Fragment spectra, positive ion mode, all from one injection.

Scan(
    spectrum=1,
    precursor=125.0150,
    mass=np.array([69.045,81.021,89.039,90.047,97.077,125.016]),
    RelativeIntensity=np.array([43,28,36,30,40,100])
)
Ion formula C7H6Cl+; adduct and structure open. This scan alone may not settle the call. RT = 1277 s Collision energy 53.

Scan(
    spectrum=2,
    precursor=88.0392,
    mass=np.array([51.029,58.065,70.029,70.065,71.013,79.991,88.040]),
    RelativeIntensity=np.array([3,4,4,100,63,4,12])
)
Ion formula C3H6NO2+; adduct and structure open. The spectrum may be mixed. RT = 1277 s Collision energy 53.

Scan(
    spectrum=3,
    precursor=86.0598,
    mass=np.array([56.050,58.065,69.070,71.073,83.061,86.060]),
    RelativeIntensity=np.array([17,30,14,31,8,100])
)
Likely formula C4H7NO ([M+H]+, ion C4H8NO+). RT = 1277 s Collision energy 53.

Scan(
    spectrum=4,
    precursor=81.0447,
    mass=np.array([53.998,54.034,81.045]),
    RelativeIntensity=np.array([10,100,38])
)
Likely formula C4H4N2 ([M+H]+, ion C4H5N2+). RT = 1279 s Collision energy 53.
Peaks: 54.034: C3H4N+ (HCN lost); 81.045: C4H5N2+ precursor
Chance of each structure for C4H4N2 [M+H]+: Pyrimidine, c1cncnc1: 0.29; Pyridazine, c1ccnnc1: 0.07; Pyrazine, c1cnccn1: 0.07; none of these: 0.57

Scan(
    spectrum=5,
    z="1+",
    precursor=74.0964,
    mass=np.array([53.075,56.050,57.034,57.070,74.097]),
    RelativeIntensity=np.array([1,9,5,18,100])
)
Ion formula C4H12N+; adduct and structure open. Class: Organonitrogen compounds. RT = 1280 s Collision energy 53.
Peaks: 57.070: C4H9+ (NH3 lost); 74.097: C4H12N+ precursor

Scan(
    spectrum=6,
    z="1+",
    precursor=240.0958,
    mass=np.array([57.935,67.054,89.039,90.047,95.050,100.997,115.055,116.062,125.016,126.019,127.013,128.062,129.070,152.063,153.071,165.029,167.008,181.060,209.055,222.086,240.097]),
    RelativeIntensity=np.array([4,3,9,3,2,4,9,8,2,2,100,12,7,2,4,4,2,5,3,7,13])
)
Ion formula C13H17ClNO+; adduct and structure open. What was isolated is the M+2 isotope of that ion. RT = 1280 s Collision energy 53.

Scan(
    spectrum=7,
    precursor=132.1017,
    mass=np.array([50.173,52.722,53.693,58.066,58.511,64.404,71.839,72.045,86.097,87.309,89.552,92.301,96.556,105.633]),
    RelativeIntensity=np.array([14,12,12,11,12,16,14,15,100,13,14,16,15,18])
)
Likely formula C6H13NO2 ([M+H]+, ion C6H14NO2+). Much of the strong signal is not assigned to this ion. RT = 1280 s Collision energy 53.

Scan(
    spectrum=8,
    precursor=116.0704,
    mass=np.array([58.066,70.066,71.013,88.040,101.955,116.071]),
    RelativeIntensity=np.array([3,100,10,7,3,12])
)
[M+H]+ of C5H9NO2; best candidate, uncertain: Proline, O=C(O)C1CCCN1. Class: Carboxylic acids and derivatives. RT = 1280 s Collision energy 53.
Peaks: 70.066: C4H8N+ (CH2O2 lost); 71.013: C3H3O2+ (C2H7N lost); 88.040: C3H6NO2+ (C2H4 lost); 116.071: C5H10NO2+ precursor
Chance of each structure for C5H9NO2 [M+H]+: Proline, O=C(O)C1CCCN1: 0.59; none of these: 0.41

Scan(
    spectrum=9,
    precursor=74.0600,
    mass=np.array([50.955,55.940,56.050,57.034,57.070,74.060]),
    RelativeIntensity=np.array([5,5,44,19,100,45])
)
Ion formula probably C3H8NO+. This spectrum alone may not be enough to confirm it. The spectrum may be mixed. RT = 1280 s Collision energy 53.

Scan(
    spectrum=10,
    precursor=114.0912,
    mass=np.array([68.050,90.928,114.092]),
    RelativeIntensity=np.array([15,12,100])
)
Ion formula C6H12NO+; adduct and structure open. This scan alone may not settle the call. The spectrum may be mixed. RT = 1280 s Collision energy 53.
Peaks: 68.050: C4H6N+ (C2H6O lost); 114.092: C6H12NO+ precursor
Chance of each structure for C6H11NO [M+H]+: 8-oxa-3-azabicyclo[3.2.1]octane, C1CC2CNCC1O2: 0.10; 3-oxa-8-azabicyclo[3.2.1]octane, C1CC2COCC1N2: 0.05; 7-oxabicyclo[2.2.1]heptan-2-amine, NC1CC2CCC1O2: 0.05; 3,3a,4,5,6,6a-hexahydro-2H-furo[2,3-c]pyrrole, C1CC2CNCC2O1: 0.03; 3-aminocyclohex-3-en-1-ol, NC1=CCCC(O)C1: 0.03; none of these: 0.74

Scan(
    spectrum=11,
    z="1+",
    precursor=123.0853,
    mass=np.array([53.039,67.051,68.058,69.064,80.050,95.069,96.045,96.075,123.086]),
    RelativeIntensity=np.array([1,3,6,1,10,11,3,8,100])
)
Losses from the precursor: HCN to 96.075. Formula: undetermined. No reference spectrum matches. RT = 1283 s Collision energy 53.

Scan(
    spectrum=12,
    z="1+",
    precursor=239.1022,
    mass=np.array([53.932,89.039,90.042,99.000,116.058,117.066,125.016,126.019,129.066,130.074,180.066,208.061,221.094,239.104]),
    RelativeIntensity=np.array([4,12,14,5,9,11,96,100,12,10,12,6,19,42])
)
Ion formula C13H17ClNO+; adduct and structure open. What was isolated is the M+1 isotope of that ion. RT = 1283 s Collision energy 53.

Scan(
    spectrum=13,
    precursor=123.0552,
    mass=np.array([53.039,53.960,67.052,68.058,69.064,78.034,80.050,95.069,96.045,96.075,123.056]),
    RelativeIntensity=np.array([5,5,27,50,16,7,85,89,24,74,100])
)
Ion formula C6H7N2O+; adduct and structure open. The spectrum may be mixed. RT = 1283 s Collision energy 53.

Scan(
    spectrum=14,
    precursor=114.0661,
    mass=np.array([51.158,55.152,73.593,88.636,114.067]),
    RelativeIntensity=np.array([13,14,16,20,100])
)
Ion formula C4H8N3O+; adduct and structure open. This scan alone may not settle the call. The spectrum may be mixed. RT = 1283 s Collision energy 53.

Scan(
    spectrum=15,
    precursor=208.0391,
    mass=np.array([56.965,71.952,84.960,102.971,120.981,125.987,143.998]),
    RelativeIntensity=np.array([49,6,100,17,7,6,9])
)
Likely inorganic or metal-containing ion. RT = 1283 s Collision energy 53.

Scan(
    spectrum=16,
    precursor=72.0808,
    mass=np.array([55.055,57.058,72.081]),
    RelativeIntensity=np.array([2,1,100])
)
Likely formula C4H9N ([M+H]+, ion C4H10N+). This scan alone may not settle the call. RT = 1286 s Collision energy 53.
Peaks: 55.055: C4H7+ (NH3 lost); 72.081: C4H10N+ precursor
Chance of each structure: Pyrrolidine, C1CCNC1 as [M+H]+: 0.38; 1-amino-2-methylpropan-2-ol, CC(C)(O)CN as [M+H-H2O]+: 0.05; none of these: 0.57

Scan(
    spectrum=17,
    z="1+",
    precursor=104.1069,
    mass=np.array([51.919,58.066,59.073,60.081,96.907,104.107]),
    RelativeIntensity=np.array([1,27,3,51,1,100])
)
[M]+ of C5H14NO; best candidate, uncertain: Choline, C[N+](C)(C)CCO. RT = 1286 s Collision energy 53.
Peaks: 58.066: C3H8N+ (C2H6O lost); 60.081: C3H10N+ (C2H4O lost); 104.107: C5H14NO+ precursor
Chance of each structure for C5H14NO [M]+: Choline, C[N+](C)(C)CCO: 0.67; none of these: 0.33

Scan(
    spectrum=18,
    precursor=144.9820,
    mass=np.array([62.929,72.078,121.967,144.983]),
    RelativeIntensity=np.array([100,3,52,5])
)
Likely inorganic or metal-containing ion. This scan alone may not settle the call. RT = 1286 s Collision energy 53.

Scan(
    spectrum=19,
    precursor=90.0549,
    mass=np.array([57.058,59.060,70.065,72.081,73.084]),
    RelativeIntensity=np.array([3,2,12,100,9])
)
Ion formula C3H8NO2+; adduct and structure open. Much of the strong signal is not assigned to this ion. The spectrum may be mixed. RT = 1286 s Collision energy 53.

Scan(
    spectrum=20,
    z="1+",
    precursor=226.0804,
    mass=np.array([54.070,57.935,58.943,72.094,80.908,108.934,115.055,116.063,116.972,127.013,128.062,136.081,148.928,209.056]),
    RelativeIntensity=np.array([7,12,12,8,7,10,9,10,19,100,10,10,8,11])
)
Ion formula C12H15ClNO+; adduct and structure open. What was isolated is the M+2 isotope of that ion. RT = 1287 s Collision energy 53.

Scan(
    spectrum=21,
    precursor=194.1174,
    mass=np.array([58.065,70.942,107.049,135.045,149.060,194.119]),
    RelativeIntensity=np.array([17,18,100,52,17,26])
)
Losses from the precursor: C2H7N to 149.060, C3H9N to 135.045. Formula: undetermined. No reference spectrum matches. RT = 1287 s Collision energy 53.

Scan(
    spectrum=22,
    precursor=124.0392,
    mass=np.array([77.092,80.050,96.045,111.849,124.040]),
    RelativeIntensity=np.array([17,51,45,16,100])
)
Tentatively nicotinic acid, O=C(O)c1cccnc1 or a related isomer (C6H5NO2, [M+H]+). The spectrum may be mixed. RT = 1287 s Collision energy 53.
Peaks: 80.050: C5H6N+ (CO2 lost); 96.045: C5H6NO+ (CO lost); 124.040: C6H6NO2+ precursor
Chance of each structure for C6H5NO2 [M+H]+: nicotinic acid, O=C(O)c1cccnc1: 0.48; Isonicotinic acid, O=C(O)c1ccncc1: 0.20; none of these: 0.32

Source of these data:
Source: Rattus norvegicus
Mass spectrometer: Thermo Q Exactive Orbitrap
Treatment: fluoxetine
Material: serum
Health: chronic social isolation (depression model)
Time: 3 weeks treatment
Dose: 15 mg/kg/day
Run details: group: Chronic social isolation
Project: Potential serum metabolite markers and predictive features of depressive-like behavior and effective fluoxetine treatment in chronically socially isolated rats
